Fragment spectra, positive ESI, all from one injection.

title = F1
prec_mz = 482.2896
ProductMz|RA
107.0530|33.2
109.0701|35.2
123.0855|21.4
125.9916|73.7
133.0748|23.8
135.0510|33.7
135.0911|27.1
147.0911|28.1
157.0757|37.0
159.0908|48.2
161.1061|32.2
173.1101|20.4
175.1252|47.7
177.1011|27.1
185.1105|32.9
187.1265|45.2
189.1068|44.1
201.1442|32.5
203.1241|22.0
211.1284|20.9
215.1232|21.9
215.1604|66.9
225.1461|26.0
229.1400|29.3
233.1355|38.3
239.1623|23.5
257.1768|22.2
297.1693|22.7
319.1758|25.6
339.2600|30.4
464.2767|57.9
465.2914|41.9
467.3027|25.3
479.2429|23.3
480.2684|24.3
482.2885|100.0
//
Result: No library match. No confident formula. Small ions: 157.0757 C10H9N2+. RT = 3.9 min

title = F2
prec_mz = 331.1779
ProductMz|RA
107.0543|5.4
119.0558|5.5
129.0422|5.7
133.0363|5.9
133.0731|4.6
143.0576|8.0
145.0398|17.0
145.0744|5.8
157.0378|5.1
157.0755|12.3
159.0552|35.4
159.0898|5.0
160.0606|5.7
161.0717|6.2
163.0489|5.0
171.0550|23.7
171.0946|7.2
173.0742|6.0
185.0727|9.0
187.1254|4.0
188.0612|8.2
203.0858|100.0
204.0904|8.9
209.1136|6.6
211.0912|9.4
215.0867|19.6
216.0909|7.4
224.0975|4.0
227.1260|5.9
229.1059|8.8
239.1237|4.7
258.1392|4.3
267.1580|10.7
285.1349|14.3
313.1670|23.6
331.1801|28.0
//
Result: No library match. Ranked ion formulas (unconfirmed): C17H23N4O3+ (46% of fragment height). Mass differences fit H2O to 313.1670, C2H6O to 285.1349. RT = 4.0 min

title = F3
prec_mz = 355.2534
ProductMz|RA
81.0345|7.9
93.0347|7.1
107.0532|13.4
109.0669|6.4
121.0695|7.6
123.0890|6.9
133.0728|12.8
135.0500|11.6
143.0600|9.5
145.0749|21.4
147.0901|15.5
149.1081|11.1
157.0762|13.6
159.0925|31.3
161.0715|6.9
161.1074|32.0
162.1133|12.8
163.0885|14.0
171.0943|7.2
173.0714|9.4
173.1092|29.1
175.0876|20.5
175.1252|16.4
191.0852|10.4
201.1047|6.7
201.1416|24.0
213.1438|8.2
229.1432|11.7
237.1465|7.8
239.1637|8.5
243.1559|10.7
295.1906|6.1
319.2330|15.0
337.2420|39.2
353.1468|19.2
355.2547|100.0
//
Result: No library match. No confident formula. Mass differences fit H2O to 337.2420. Small ions: 143.0600 C9H7N2+. RT = 4.2 min

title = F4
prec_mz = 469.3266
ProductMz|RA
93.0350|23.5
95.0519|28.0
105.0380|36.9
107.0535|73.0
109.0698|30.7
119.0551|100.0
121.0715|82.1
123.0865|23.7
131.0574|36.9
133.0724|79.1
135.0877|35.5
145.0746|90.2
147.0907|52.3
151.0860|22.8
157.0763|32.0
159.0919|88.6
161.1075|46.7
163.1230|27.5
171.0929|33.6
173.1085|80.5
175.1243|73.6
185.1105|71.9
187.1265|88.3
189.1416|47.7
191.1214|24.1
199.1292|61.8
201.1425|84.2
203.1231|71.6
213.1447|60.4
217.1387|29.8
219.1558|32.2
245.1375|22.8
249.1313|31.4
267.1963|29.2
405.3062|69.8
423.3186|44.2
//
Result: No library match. No confident formula. Small ions: 163.1230 C10H15N2+, 161.1075 C10H13N2+, 159.0919 C10H11N2+, 157.0763 C10H9N2+. RT = 4.0 min

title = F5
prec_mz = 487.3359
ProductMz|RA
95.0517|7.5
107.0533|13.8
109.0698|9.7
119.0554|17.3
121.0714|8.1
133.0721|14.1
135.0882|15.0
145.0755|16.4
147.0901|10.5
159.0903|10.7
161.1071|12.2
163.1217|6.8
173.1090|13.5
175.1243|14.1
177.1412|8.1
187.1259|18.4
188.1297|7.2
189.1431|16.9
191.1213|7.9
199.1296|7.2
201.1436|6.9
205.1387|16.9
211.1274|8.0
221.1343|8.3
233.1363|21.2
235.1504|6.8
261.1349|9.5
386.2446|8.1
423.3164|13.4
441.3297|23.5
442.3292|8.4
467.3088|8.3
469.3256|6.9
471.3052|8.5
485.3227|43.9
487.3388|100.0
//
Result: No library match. No confident formula. Mass differences fit H2O to 469.3256, CH2O2 to 441.3297. Small ions: 161.1071 C10H13N2+. RT = 4.4 min

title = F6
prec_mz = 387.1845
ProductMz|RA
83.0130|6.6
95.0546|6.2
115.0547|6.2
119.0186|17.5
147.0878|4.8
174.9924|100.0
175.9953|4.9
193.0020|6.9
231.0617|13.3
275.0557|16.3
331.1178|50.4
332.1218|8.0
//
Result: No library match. No confident formula. Small ions: 115.0547 C9H7+, 83.0130 C4H3O2+. RT = 4.5 min

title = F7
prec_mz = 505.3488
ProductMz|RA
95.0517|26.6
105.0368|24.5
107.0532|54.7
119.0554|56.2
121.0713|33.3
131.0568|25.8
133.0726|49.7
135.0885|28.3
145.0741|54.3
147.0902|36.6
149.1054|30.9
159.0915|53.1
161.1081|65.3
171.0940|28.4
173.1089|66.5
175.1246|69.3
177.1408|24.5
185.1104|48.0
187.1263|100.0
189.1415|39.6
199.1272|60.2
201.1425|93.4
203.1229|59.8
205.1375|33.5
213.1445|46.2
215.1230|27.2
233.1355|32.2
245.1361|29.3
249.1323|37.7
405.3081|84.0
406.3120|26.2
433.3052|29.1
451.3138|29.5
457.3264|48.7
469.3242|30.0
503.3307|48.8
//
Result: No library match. No confident formula. Small ions: 159.0915 C10H11N2+. RT = 4.2 min

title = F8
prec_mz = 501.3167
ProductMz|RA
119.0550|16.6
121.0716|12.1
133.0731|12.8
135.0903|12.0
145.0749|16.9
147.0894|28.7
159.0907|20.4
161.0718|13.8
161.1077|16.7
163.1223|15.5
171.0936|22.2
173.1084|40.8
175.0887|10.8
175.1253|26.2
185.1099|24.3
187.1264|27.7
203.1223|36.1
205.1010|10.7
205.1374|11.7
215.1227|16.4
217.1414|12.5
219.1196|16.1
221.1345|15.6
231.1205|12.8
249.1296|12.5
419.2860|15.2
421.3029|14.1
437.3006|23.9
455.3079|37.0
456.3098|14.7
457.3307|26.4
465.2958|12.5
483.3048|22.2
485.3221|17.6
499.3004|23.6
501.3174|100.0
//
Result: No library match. No confident formula. Mass differences fit H2O to 483.3048, CH2O2 + H2O to 437.3006. Small ions: 161.1077 C10H13N2+. RT = 4.0 min

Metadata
Organism or sample type: Trachymyrmex septentrionalis and its fungal garden
MS platform: impact HD
This injection: chamber: top; latitude and longitude as deposited: 34.92 N, 79.35 W; extract: dichloromethane:methanol 2:1; material: fungus garden
Project: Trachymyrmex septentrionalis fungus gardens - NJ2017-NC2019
